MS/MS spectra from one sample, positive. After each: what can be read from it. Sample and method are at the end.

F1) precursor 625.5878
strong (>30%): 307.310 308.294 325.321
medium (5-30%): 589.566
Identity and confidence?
The ion is C38H77N2O4+. RT 1707 s.

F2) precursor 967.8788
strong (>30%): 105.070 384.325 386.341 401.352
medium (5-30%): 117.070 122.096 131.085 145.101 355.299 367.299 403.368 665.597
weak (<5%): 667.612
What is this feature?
Fragments with one fitting formula: 145.101 C11H13+, 131.085 C10H11+, 122.096 C8H12N+, 117.070 C9H9+, 105.070 C8H9+. Formula: undetermined. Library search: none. RT 1707 s.

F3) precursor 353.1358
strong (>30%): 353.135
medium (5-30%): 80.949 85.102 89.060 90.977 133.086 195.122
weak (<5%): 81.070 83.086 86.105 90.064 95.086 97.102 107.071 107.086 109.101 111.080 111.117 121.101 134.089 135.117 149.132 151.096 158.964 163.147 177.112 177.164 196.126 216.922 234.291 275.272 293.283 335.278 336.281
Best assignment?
Fragments with one fitting formula: 135.117 C10H15+, 133.086 C6H13O3+, 121.101 C9H13+, 109.101 C8H13+, 107.086 C8H11+, 97.102 C7H13+, 95.086 C7H11+, 89.060 C4H9O2+, 85.102 C6H13+, 83.086 C6H11+, 81.070 C6H9+. Possible markers: 133.086 (polyethylene glycol unit), 89.060 (polyethylene glycol unit). Formula: undetermined. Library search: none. RT 1707 s.

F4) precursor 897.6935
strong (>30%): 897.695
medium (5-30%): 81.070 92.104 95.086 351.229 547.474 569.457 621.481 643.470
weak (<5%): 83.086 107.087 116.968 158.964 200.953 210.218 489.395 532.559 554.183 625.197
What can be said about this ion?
The ion is C57H94NaO6+. RT 1708 s.

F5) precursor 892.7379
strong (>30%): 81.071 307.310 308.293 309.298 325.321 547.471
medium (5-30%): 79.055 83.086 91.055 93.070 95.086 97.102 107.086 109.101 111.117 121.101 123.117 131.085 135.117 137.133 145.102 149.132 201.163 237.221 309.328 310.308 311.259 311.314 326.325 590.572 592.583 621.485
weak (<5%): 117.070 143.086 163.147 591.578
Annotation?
The ion is C57H98NO6+. RT 1709 s.

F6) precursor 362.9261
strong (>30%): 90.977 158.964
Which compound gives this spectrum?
Probably not a sample metabolite as such: salt cluster ion, C5H5O10Na6+. (p = 0.94). RT 1709 s.

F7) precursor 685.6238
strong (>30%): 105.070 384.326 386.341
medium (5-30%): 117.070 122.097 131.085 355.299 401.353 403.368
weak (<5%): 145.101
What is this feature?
Tentative composition C44H81N2O3+. RT 1710 s.

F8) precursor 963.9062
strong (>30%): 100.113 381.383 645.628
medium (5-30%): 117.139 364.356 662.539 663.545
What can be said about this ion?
Fragments with one fitting formula: 117.139 C6H17N2+, 100.113 C6H14N+. Formula: undetermined. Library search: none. RT 1711 s.

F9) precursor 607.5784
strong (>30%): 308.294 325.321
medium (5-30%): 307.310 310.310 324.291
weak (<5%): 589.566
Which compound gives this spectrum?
C38H75N2O3+; most likely C38H74N2O3 as [M+H]+. No structure assigned. RT 1711 s.

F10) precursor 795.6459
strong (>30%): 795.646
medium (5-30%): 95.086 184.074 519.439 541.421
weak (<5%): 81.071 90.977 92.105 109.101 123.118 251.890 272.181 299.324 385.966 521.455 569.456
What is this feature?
Fragments with one fitting formula: 123.118 C9H15+, 109.101 C8H13+, 95.086 C7H11+, 81.071 C6H9+. Formula: undetermined. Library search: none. RT 1711 s.

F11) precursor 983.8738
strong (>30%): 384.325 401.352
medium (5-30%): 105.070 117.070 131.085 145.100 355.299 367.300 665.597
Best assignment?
Fragments with one fitting formula: 131.085 C10H11+, 117.070 C9H9+, 105.070 C8H9+. Formula: undetermined. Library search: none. RT 1712 s.

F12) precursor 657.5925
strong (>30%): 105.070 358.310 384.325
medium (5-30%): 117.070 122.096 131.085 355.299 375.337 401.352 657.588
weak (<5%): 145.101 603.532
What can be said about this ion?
Tentative composition C42H77N2O3+. RT 1713 s.

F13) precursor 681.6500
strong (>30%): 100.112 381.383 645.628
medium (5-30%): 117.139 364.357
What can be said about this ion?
Fragments with one fitting formula: 117.139 C6H17N2+, 100.112 C6H14N+. Formula: undetermined. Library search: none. RT 1714 s.

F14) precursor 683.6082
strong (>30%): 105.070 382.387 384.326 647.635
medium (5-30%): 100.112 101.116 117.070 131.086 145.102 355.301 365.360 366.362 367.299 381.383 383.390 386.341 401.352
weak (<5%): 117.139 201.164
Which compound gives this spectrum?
Losses from the precursor: HCl to 647.635. Fragments with one fitting formula: 145.102 C11H13+, 131.086 C10H11+, 117.070 C9H9+, 105.070 C8H9+, 100.112 C6H14N+. Formula: undetermined. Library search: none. RT 1714 s.

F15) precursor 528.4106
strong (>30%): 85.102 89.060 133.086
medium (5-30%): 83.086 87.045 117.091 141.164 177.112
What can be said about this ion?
[M+NH4]+ of C26H54O9; a weak lead is CCCCCCCCCCOCCOCCOCCOCCOCCOCCOCCOCCO or something close to it. Class: Organooxygen compounds. (p = 0.69). RT 1715 s.
Peaks:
83.086 = C6H11+
85.102 = C6H13+
87.045 = C4H7O2+
89.060 = C4H9O2+
117.091 = C6H13O2+
133.086 = C6H13O3+
141.164 = C10H21+
177.112 = C8H17O4+
Structure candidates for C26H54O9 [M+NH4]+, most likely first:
69% CCCCCCCCCCOCCOCCOCCOCCOCCOCCOCCOCCO
31% not listed

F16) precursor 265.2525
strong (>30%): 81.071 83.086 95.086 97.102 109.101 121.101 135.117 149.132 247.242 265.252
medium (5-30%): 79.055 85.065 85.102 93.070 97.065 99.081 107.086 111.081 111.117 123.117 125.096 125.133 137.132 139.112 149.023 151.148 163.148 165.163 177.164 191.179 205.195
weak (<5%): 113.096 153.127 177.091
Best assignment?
The ion is C18H33O+. Class: Fatty Acyls. (p = 1.00). RT 1716 s.
Peaks:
79.055 = C6H7+ (C12H26O lost)
81.071 = C6H9+ (C12H24O lost)
83.086 = C6H11+ (C12H22O lost)
85.065 = C5H9O+ (C13H24 lost)
85.102 = C6H13+ (C12H20O lost)
93.070 = C7H9+ (C11H24O lost)
95.086 = C7H11+ (C11H22O lost)
97.065 = C6H9O+ (C12H24 lost)
97.102 = C7H13+ (C11H20O lost)
99.081 = C6H11O+ (C12H22 lost)
107.086 = C8H11+ (C10H22O lost)
109.101 = C8H13+ (C10H20O lost)
111.081 = C7H11O+ (C11H22 lost)
111.117 = C8H15+ (C10H18O lost)
113.096 = C7H13O+ (C11H20 lost)
121.101 = C9H13+ (C9H20O lost)
123.117 = C9H15+ (C9H18O lost)
125.096 = C8H13O+ (C10H20 lost)
125.133 = C9H17+ (C9H16O lost)
135.117 = C10H15+ (C8H18O lost)
137.132 = C10H17+ (C8H16O lost)
139.112 = C9H15O+ (C9H18 lost)
149.132 = C11H17+ (C7H16O lost)
151.148 = C11H19+ (C7H14O lost)
153.127 = C10H17O+ (C8H16 lost)
163.148 = C12H19+ (C6H14O lost)
165.163 = C12H21+ (C6H12O lost)
177.164 = C13H21+ (C5H12O lost)
191.179 = C14H23+ (C4H10O lost)
205.195 = C15H25+ (C3H8O lost)
265.252 = C18H33O+ (precursor)

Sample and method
Sample origin: Homo sapiens
Mass spectrometer: Exactive (Thermo Scientific)
Preparation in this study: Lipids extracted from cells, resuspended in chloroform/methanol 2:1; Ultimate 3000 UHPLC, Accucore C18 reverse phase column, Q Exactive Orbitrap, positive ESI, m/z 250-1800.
Treatment: palmitate
Material: hepatoma cells
Extract: chloroform/methanol
Strain: HepG2
Data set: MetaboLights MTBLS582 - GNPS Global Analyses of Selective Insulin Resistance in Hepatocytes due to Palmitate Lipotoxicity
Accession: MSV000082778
